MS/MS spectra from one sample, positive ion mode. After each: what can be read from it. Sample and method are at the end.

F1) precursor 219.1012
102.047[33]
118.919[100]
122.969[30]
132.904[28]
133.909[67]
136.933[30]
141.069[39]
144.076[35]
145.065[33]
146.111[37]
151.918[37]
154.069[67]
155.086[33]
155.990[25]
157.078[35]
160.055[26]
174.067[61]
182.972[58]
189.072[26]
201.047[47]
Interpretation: Ion formula probably C13H15O3+. This scan alone may not settle the call. Much of the strong signal is not assigned to this ion. Retention 5.2 min. Energy setting: 15.

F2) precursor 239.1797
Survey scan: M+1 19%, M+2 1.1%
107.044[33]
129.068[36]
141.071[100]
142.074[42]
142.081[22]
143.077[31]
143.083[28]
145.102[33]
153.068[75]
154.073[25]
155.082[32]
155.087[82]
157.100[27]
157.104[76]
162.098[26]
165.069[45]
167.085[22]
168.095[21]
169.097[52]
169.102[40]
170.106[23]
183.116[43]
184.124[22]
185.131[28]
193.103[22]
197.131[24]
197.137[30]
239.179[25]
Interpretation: Ion formula probably C18H23+. Much of the strong signal is not assigned to this ion. Retention 4.6 min. Energy setting: 15.

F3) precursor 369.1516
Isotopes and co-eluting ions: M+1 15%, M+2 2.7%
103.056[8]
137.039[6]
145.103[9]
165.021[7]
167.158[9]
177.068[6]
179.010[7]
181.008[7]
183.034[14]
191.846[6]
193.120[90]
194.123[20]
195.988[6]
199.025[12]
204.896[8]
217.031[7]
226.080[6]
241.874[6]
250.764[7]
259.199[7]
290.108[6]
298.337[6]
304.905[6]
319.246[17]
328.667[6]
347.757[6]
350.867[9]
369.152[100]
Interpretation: Ion formula probably C16H26NaO8+. Retention 4.6 min. Energy setting: 15.
Annotated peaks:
193.120 C10H18NaO2+ loss of C6H8O6
199.025 C8H7O6+ loss of C8H19NaO2
217.031 C6H10NaO7+ loss of C10H16O
369.152 C16H26NaO8+ (precursor)

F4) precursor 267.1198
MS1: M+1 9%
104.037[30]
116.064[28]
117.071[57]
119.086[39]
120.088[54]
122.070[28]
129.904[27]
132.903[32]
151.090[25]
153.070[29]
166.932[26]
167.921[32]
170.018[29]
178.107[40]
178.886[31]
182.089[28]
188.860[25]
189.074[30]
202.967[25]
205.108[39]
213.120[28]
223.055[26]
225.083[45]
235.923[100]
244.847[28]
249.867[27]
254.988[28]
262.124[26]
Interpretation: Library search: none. No formula scored well. Losses from the precursor: C6H6 to 189.074. Fragments with one fitting formula: 117.071 C9H9+. Retention 5.0 min. Energy setting: 15.

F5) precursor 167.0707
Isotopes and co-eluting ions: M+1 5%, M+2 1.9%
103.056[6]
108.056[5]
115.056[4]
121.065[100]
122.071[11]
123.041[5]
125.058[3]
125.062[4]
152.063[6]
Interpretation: Ion C9H11O3+, likely [M+H]+ of C9H10O3; structure open. This scan alone may not settle the call. Retention 4.8 min. Energy setting: 15.
Possible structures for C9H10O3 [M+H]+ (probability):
3-Methoxyphenylacetic acid, COc1cccc(CC(=O)O)c1, p=0.19
none of these, p=0.81
Annotated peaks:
121.065 C8H9O+ loss of CH2O2

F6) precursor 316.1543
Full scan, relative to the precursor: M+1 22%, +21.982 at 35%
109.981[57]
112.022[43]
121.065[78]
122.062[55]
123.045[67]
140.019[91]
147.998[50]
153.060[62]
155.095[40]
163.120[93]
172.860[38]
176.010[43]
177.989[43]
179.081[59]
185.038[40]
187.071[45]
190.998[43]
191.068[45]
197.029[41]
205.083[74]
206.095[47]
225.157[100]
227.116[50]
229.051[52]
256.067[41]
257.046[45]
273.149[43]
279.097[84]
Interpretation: Ion formula probably C18H22NO4+. Much of the strong signal is not assigned to this ion. Retention 4.7 min. Energy setting: 15.

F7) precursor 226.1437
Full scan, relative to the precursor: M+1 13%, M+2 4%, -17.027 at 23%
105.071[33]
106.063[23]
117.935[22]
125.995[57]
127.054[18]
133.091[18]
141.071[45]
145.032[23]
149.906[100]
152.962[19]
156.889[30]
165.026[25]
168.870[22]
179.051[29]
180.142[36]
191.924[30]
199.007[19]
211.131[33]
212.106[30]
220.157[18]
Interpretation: Ion formula probably C12H20NO3+. Much of the strong signal is not assigned to this ion. Retention 5.1 min. Energy setting: 15.

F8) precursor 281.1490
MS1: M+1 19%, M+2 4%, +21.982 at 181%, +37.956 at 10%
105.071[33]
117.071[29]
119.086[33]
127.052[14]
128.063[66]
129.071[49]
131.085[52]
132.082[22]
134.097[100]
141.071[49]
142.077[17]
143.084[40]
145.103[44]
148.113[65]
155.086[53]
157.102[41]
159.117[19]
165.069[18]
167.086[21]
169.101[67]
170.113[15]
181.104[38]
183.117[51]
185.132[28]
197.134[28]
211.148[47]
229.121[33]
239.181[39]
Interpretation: Ion formula probably C14H21N2O4+. This scan alone may not settle the call. Retention 4.6 min. Energy setting: 15.
Annotated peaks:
105.071 C8H9+ loss of C6H12N2O4
117.071 C9H9+ loss of C5H12N2O4
119.086 C9H11+ loss of C5H10N2O4
129.071 C10H9+ loss of C4H12N2O4
131.085 C10H11+ loss of C4H10N2O4
132.082 C9H10N+ loss of C5H11NO4
134.097 C9H12N+ loss of C5H9NO4
141.071 C11H9+ loss of C3H12N2O4
143.084 C11H11+ loss of C3H10N2O4
145.103 C11H13+ loss of C3H8N2O4
148.113 C10H14N+ loss of C4H7NO4
155.086 C12H11+ loss of C2H10N2O4
157.102 C12H13+ loss of C2H8N2O4
159.117 C12H15+ loss of C2H6N2O4
165.069 C13H9+ loss of CH12N2O4
167.086 C13H11+ loss of CH10N2O4
169.101 C13H13+ loss of CH8N2O4

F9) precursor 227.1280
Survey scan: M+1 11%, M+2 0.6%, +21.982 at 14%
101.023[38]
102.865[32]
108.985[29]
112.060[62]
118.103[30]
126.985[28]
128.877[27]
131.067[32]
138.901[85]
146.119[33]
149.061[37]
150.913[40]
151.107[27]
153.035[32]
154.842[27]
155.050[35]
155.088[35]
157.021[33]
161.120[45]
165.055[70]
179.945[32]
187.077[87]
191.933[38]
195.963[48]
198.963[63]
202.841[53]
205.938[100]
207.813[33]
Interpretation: Ion formula probably C12H19O4+. Possibly formed in the source. Much of the strong signal is not assigned to this ion. Retention 5.2 min. Energy setting: 15.

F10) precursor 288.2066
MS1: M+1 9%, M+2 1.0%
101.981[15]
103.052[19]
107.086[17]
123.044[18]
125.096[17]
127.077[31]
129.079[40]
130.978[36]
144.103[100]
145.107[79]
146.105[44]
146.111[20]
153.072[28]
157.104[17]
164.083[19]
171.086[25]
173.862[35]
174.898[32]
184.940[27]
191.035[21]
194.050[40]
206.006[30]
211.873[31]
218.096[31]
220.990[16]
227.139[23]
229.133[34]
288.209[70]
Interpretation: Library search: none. No formula scored well. Losses from the precursor: C3H9N to 229.133. Fragments with one fitting formula: 107.086 C8H11+. Retention 5.2 min. Energy setting: 15.

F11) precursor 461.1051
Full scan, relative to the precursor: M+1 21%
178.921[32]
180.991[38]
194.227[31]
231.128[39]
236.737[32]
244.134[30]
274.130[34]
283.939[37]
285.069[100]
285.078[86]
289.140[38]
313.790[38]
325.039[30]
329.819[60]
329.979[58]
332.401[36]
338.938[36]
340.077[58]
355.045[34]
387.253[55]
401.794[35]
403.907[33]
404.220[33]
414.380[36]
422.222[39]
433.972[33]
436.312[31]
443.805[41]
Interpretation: Ion formula probably C22H21O11+. This scan alone may not settle the call. Much of the strong signal is not assigned to this ion. Retention 5.1 min. Energy setting: 15.

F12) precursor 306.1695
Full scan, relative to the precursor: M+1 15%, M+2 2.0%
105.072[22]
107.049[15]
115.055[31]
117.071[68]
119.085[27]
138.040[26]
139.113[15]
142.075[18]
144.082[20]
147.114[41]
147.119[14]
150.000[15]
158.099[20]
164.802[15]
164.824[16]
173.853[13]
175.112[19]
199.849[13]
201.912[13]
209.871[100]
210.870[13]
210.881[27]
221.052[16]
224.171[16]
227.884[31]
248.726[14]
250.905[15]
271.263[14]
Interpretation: Ion formula probably C17H24NO4+. Much of the strong signal is not assigned to this ion. Retention 4.8 min. Energy setting: 15.

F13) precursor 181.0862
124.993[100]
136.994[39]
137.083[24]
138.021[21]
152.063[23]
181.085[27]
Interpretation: Ion formula C10H13O3+; adduct and structure open. This scan alone may not settle the call. Much of the strong signal is not assigned to this ion. The spectrum may be mixed. Retention 5.1 min. Energy setting: 15.

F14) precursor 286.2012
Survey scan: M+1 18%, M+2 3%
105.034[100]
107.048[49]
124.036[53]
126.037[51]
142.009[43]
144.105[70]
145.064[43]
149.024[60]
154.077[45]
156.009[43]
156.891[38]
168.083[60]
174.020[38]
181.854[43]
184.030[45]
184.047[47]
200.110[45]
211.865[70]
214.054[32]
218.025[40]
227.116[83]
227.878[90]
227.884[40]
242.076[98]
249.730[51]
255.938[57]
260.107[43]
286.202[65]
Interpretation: Ion formula C15H28NO4+; adduct and structure open. This scan alone may not settle the call. Much of the strong signal is not assigned to this ion. Retention 5.2 min. Energy setting: 15.

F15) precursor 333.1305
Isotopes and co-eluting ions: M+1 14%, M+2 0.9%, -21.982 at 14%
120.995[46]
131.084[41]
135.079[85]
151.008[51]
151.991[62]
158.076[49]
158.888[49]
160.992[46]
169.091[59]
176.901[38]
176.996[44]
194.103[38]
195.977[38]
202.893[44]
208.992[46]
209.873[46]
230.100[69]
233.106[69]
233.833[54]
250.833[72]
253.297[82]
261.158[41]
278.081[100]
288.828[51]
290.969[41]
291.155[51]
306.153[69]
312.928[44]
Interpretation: Ion formula probably C16H22NaO6+. Another ion of the same compound would help confirm this. Much of the strong signal is not assigned to this ion. Retention 4.7 min. Energy setting: 15.

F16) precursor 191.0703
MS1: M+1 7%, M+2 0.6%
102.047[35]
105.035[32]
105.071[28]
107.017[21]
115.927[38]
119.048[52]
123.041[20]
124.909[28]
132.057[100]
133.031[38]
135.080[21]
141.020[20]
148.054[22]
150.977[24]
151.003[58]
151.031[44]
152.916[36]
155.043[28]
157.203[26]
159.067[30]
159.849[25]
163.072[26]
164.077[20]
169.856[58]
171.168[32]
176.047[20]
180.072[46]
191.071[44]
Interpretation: Ion formula probably C11H11O3+. Much of the strong signal is not assigned to this ion. Retention 5.2 min. Energy setting: 15.

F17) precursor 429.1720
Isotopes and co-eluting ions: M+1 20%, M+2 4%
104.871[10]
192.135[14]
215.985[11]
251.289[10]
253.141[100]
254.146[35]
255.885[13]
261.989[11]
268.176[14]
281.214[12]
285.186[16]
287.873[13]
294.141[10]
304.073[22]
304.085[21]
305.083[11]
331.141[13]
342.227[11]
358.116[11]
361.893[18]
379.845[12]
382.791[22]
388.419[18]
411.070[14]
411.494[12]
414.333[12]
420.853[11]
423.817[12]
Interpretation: Ion formula C18H30NaO10+; adduct and structure open. This scan alone may not settle the call. Much of the strong signal is not assigned to this ion. Retention 4.7 min. Energy setting: 15.

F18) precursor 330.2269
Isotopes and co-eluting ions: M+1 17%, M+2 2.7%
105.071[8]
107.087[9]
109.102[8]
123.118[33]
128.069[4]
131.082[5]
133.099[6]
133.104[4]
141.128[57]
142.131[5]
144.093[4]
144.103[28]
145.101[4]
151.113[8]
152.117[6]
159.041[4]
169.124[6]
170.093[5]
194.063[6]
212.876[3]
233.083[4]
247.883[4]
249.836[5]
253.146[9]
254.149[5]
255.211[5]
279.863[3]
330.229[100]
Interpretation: Ion formula probably C17H32NO5+. Retention 4.9 min. Energy setting: 15.
Annotated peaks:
105.071 C8H9+
109.102 C8H13+
123.118 C9H15+
128.069 C6H10NO2+
141.128 C9H17O+ loss of C8H15NO4
144.103 C7H14NO2+ loss of C10H18O3
145.101 C11H13+ loss of C6H19NO5
330.229 C17H32NO5+ (precursor)

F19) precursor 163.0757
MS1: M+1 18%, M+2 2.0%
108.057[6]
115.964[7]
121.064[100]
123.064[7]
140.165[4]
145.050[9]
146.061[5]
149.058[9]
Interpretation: Ion formula probably C10H11O2+. Retention 4.8 min. Energy setting: 15.
Possible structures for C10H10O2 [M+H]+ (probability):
1,4-Diacetylbenzene, CC(=O)c1ccc(C(C)=O)cc1, p=0.12
3-ethynyl-3-prop-2-ynylpentane-2,4-dione, C#CCC(C#C)(C(C)=O)C(C)=O, p=0.03
none of these, p=0.85
Annotated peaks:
121.064 C8H9O+ loss of C2H2O

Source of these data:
Instrument: Waters SYNAPT G2-S
